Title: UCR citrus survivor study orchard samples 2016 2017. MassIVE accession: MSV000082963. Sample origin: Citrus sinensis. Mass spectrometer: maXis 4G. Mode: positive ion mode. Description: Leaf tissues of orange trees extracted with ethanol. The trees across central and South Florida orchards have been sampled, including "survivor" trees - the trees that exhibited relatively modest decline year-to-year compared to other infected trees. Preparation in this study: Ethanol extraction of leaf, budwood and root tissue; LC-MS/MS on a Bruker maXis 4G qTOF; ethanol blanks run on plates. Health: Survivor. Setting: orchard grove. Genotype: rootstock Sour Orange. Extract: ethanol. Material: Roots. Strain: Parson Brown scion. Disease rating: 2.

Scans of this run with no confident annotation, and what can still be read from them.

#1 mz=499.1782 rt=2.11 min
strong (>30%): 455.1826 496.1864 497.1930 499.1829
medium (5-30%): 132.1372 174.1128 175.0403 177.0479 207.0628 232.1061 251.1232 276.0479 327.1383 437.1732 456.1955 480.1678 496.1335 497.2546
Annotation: Small ions: 132.1372 C7H18NO+.

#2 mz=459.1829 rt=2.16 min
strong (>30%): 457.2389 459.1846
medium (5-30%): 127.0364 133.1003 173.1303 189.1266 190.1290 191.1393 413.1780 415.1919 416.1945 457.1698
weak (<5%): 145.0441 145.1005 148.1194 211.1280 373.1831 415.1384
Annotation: Mass differences fit CO2 to 415.1919, CH2O2 to 413.1780, C3H2O3 to 373.1831. Small ions: 173.1303 C13H17+, 145.1005 C11H13+, 133.1003 C10H13+.

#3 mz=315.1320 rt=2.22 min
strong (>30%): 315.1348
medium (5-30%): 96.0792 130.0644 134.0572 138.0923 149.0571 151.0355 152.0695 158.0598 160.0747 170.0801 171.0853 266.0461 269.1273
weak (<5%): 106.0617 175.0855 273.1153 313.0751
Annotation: Mass differences fit CH2O2 to 269.1273. Small ions: 170.0801 C8H12NO3+, 152.0695 C8H10NO2+, 130.0644 C9H8N+. Possible markers: 130.0644 (indole methylene).

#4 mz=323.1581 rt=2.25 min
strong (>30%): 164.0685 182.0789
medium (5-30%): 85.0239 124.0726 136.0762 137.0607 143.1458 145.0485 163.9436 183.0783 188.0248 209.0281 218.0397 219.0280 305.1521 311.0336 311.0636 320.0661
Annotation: Ion C16H23N2O5+, likely [M+H]+ of C16H22N2O5; structure open. Estimated probability 0.81.
Annotated peaks: m/z 145.0485 C6H9O4+ loss of C10H14N2O | m/z 164.0685 C9H10NO2+ loss of C7H13NO3 | m/z 182.0789 C9H12NO3+ loss of C7H11NO2 | m/z 183.0783 C13H11O+ loss of C3H12N2O4

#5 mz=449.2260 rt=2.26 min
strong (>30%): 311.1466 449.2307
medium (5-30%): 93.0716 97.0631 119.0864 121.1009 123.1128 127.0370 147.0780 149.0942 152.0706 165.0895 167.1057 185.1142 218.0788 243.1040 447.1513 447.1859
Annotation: Small ions: 167.1057 C10H15O2+, 121.1009 C9H13+.

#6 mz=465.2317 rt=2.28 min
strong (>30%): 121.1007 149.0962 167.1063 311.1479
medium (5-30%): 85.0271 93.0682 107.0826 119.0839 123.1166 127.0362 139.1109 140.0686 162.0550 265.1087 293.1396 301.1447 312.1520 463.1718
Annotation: Small ions: 139.1109 C9H15O+, 121.1007 C9H13+, 119.0839 C9H11+, 85.0271 C4H5O2+.

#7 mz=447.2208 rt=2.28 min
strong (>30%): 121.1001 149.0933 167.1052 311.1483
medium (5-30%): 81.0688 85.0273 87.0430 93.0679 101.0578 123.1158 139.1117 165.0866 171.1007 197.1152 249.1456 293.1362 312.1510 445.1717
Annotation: Mass differences fit C12H20O10 to 123.1158. Small ions: 171.1007 C9H15O3+, 123.1158 C9H15+, 121.1001 C9H13+, 87.0430 C4H7O2+, 85.0273 C4H5O2+, 81.0688 C6H9+. Ranked ion formulas (unconfirmed): C22H31N4O6+ 0.08.

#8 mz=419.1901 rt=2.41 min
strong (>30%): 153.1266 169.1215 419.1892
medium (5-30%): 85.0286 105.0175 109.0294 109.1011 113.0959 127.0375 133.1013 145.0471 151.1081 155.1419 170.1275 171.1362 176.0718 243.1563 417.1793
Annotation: Small ions: 169.1215 C10H17O2+, 155.1419 C10H19O+, 153.1266 C10H17O+, 105.0175 C3H5O4+.

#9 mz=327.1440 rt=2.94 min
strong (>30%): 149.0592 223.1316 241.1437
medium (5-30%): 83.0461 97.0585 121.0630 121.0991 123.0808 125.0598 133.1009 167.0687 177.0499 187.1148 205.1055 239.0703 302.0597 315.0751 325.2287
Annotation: Mass differences fit C3H2O3 to 241.1437.

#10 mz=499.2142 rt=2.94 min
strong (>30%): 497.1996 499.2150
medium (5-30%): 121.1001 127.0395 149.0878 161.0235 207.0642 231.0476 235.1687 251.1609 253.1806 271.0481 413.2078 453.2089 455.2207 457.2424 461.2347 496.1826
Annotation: Tentative composition C24H35O11+.

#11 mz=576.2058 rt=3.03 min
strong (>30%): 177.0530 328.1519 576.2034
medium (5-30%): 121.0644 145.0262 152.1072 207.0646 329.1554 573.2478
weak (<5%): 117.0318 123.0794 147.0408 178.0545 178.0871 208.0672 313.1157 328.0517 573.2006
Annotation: Ion C28H34NO12+, likely [M+H]+ of C28H33NO12; structure open. This scan alone may not settle the call. Estimated probability 0.81.
Annotated peaks: m/z 121.0644 C8H9O+ | m/z 123.0794 C8H11O+ | m/z 145.0262 C9H5O2+ | m/z 177.0530 C10H9O3+ | m/z 328.1519 C19H22NO4+ | m/z 576.2034 C28H34NO12+ precursor

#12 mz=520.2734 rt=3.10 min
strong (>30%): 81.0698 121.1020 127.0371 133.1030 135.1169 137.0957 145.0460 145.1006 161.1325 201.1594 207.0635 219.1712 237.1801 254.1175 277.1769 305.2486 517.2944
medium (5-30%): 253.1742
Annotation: Tentative composition C24H42NO11+. Another ion of the same compound would help confirm this.

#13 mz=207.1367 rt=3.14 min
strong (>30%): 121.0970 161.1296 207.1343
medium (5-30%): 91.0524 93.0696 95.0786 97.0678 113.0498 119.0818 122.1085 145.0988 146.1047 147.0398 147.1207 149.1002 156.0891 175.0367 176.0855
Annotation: Small ions: 93.0696 C7H9+.

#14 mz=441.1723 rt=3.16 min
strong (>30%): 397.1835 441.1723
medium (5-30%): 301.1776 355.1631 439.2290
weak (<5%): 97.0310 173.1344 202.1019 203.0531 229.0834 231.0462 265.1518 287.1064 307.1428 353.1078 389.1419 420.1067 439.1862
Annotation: No confident match or formula.

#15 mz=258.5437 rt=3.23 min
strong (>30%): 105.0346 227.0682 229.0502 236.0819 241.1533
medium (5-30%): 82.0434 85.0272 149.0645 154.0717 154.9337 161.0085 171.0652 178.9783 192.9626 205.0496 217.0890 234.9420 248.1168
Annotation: Unassigned.

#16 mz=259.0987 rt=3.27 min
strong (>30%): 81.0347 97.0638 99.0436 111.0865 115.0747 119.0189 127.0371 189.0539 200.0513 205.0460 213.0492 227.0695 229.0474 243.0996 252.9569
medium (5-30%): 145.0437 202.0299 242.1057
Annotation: Small ions: 115.0747 C6H11O2+, 99.0436 C5H7O2+, 97.0638 C6H9O+.

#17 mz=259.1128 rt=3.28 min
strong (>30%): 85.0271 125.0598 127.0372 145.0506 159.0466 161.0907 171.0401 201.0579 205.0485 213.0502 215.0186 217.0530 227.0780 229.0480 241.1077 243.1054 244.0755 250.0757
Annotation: Unassigned.

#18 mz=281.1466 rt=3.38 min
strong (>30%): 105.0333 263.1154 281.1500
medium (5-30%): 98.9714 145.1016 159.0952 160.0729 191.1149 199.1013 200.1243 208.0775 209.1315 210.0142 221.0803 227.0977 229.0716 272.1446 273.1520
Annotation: Unknown.

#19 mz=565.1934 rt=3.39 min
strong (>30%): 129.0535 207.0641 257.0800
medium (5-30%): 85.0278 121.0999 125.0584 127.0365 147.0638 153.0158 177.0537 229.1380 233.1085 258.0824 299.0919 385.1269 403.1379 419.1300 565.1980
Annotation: Small ions: 129.0535 C6H9O3+, 121.0999 C9H13+, 85.0278 C4H5O2+.

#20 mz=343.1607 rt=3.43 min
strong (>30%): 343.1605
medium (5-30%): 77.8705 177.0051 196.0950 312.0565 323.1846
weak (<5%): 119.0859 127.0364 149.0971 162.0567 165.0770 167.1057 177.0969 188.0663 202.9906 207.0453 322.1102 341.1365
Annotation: The ion is C17H24N2NaO4+. Another ion of the same compound would help confirm this.

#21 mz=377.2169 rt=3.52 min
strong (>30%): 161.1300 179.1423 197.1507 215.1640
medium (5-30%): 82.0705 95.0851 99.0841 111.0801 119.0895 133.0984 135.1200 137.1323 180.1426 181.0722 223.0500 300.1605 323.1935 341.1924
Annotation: Mass differences fit C6H10O5 to 215.1640. Small ions: 111.0801 C7H11O+, 95.0851 C7H11+.

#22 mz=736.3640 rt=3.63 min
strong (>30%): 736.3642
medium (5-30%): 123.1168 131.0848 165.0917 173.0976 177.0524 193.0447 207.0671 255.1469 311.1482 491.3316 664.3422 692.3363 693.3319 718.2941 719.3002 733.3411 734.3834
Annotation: Small ions: 131.0848 C10H11+.

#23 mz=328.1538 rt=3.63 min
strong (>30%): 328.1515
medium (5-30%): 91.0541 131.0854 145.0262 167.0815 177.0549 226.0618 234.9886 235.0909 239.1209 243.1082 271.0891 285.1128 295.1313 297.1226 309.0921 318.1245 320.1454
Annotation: Tentative composition C19H22NO4+. This scan alone may not settle the call.

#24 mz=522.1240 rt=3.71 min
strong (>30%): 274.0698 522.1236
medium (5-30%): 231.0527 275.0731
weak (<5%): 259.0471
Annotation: Ranked ion formulas (unconfirmed): C27H21N3NaO7+ 0.08.

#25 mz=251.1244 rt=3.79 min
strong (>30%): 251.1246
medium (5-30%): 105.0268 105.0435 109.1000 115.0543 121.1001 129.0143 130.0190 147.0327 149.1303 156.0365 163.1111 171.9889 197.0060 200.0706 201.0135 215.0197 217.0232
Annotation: Small ions: 121.1001 C9H13+, 109.1000 C8H13+, 105.0435 C6H5N2+.
